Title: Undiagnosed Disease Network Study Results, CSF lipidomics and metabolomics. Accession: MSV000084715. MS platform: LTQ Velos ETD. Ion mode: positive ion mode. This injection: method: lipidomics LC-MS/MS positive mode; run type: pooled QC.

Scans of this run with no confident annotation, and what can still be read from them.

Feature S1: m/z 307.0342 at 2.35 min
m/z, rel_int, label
307.034, 69, C7H17O9P2+ (precursor)
195.042, 44, C6H12O5P+
181.026, 100, C5H10O5P+
165.031, 8, C5H10O4P+
151.016, 13, C4H8O4P+
127.015, 54, C2H8O4P+
113.000, 4, 
ID: Tentative composition C7H17O9P2+. Another ion of the same compound would help confirm this.

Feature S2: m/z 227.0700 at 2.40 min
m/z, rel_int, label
227.068, 81, C12H12NaO3+ (precursor)
210.185, 7, 
166.059, 4, 
127.015, 100, C7H4NaO+
114.066, 12, 
101.060, 4, 
ID: Tentative composition C12H12NaO3+. Another ion of the same compound would help confirm this.

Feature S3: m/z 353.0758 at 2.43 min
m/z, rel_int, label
292.199, 5, 
227.068, 81, C7H16O6P+
197.057, 18, C6H14O5P+
179.047, 16, C6H12O4P+
127.015, 100, C2H8O4P+
101.059, 4, 
ID: C9H23O10P2+; most likely C9H22O10P2 as [M+H]+. No structure assigned.
Structure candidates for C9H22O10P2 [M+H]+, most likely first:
- COP(=O)(OC)OCC(CO)(CO)COP(=O)(OC)OC (in silico) 0.18
- none of these 0.82

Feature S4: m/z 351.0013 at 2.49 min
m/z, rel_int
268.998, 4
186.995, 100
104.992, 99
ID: Reads as salt cluster ion (C8H12O8Na5+).

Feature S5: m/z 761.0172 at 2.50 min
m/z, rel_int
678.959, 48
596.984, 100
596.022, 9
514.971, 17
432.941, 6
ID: Reads as salt cluster ion (C18H27O18Na10+). A better scan would help confirm this.

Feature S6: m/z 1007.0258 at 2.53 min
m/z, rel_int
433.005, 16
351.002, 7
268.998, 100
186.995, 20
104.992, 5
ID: Reads as salt cluster ion (C24H36O24Na13+).

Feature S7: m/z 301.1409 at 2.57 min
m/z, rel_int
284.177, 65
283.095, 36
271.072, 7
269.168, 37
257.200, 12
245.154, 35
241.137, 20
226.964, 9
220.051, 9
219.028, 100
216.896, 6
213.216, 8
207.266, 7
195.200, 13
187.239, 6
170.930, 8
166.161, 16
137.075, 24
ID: Tentative composition C16H22NaO4+. A better scan would help confirm this.

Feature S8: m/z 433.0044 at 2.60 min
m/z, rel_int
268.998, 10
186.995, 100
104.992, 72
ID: Reads as salt cluster ion (C10H15O10Na6+).

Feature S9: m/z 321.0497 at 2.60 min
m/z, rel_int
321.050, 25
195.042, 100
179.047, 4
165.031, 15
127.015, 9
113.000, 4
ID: Formula candidates: C15H8F3N2O3+ (100% of fragment height); C8H19O9P2+ (100% of fragment height). Top candidate: [M+H]+ of C15H7F3N2O3. Under C15H8F3N2O3+: main product ions: 195.042 C11H6F3+, 165.031 C7H5N2O3+, 127.015 C4H3N2O3+. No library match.

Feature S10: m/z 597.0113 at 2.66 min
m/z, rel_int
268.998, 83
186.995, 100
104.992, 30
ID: Reads as salt cluster ion (C14H21O14Na8+).

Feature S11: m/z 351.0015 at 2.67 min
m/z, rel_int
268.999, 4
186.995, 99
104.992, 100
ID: Reads as salt cluster ion (C8H12O8Na5+).

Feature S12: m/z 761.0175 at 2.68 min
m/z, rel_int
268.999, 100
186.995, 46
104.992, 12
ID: Reads as salt cluster ion (C18H27O18Na10+).

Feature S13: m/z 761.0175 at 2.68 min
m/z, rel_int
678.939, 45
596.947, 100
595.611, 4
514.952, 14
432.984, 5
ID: Reads as salt cluster ion (C18H27O18Na10+). A better scan would help confirm this.

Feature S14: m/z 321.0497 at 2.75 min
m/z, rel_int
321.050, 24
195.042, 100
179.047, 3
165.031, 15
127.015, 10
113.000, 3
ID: Formula candidates: C8H19O9P2+ (100% of fragment height); C10H14N2O8P+ (100% of fragment height). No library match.

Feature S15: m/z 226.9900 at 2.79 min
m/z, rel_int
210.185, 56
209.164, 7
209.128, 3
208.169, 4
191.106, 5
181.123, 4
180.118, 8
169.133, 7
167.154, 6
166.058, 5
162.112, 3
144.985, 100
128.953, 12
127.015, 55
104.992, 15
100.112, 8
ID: Reads as salt cluster ion (C4H7O5Na4+).

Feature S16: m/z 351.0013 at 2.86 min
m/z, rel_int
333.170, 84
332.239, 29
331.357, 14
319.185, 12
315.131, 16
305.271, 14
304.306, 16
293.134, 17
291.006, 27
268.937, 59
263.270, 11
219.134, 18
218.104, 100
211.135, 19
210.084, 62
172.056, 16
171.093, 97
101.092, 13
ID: Reads as salt cluster ion (C8H12O8Na5+). A better scan would help confirm this.

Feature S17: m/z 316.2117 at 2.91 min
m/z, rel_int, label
316.212, 100, C16H30NO5+ (precursor)
260.150, 1, C12H22NO5+ (loss of C4H8)
216.123, 30, C10H18NO4+
184.170, 1, C11H22NO+
176.092, 9, C7H14NO4+
159.065, 2, C7H11O4+
123.117, 5, C9H15+
115.039, 1, 
102.091, 18, C5H12NO+
ID: Tentatively COC(=O)CCC(=O)OCCN1C(C)(C)CC(O)CC1(C)C (C16H29NO5, [M+H]+).
Structure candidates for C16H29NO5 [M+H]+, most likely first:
- COC(=O)CCC(=O)OCCN1C(C)(C)CC(O)CC1(C)C 0.63
- C=C(CC(=O)OC)OOCCN1C(C)(C)CC(O)CC1(C)C 0.06
- COC(=O)CCC(=O)OCCN1C(C)(C)CCC(O)C1(C)C 0.03
- none of these 0.28

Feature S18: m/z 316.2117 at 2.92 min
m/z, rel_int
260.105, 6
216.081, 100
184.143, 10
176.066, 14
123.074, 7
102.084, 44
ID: Ion formula C16H30NO5+; adduct and structure open. A better scan would help confirm this. Some main peaks are unassigned, so the spectrum may be mixed.

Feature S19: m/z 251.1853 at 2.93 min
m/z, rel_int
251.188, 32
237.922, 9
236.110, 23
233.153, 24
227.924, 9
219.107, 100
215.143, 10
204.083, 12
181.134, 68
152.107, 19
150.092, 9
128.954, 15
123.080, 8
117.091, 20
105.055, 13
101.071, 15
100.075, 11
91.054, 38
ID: Tentative composition C12H27O5+. The call may need more than this one scan.

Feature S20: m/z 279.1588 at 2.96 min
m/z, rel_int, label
279.156, 20, 
247.098, 5, 
219.108, 4, 
149.023, 100, C8H5O3+
ID: C16H23O4+; most likely C16H22O4 as [M+H]+. No structure assigned. Likely class: Benzene and substituted derivatives.
Structure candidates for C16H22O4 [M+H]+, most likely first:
- Dibutyl phthalate, CCCCOC(=O)c1ccccc1C(=O)OCCCC 0.30
- MEHP, CCCCC(CC)COC(=O)c1ccccc1C(=O)O 0.17
- Diisobutyl phthalate, CC(C)COC(=O)c1ccccc1C(=O)OCC(C)C 0.13
- Octyl hydrogen phthalate, CCCCCCCCOC(=O)c1ccccc1C(=O)O 0.06
- none of these 0.34

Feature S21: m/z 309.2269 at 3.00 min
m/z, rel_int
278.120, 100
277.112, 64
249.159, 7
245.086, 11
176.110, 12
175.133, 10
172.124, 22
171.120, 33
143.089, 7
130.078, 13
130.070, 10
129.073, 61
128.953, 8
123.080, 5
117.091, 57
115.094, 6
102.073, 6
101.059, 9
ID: Ion formula C15H33O6+; adduct and structure open. A better scan would help confirm this. Some main peaks are unassigned, so the spectrum may be mixed.

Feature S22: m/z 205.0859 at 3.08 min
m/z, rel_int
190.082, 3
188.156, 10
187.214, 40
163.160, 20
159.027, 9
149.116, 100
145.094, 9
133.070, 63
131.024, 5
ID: Ion formula C12H13O3+; adduct and structure open. A better scan would help confirm this. Some main peaks are unassigned, so the spectrum may be mixed.

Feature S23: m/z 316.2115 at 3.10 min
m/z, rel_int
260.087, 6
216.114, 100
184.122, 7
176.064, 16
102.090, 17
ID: Ion formula C16H30NO5+; adduct and structure open. A better scan would help confirm this.

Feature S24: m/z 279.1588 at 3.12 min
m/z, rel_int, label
219.107, 4, 
149.023, 100, C8H5O3+
ID: C16H23O4+; most likely C16H22O4 as [M+H]+. No structure assigned. Likely class: Benzene and substituted derivatives.
Structure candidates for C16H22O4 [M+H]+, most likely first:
- Dibutyl phthalate, CCCCOC(=O)c1ccccc1C(=O)OCCCC 0.30
- MEHP, CCCCC(CC)COC(=O)c1ccccc1C(=O)O 0.17
- Diisobutyl phthalate, CC(C)COC(=O)c1ccccc1C(=O)OCC(C)C 0.13
- Octyl hydrogen phthalate, CCCCCCCCOC(=O)c1ccccc1C(=O)O 0.06
- none of these 0.34

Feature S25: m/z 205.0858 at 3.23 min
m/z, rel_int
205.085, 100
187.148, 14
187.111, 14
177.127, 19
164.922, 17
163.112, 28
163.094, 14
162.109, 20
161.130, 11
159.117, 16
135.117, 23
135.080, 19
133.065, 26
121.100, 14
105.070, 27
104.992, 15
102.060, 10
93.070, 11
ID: Ion formula C12H13O3+; adduct and structure open. A better scan would help confirm this.
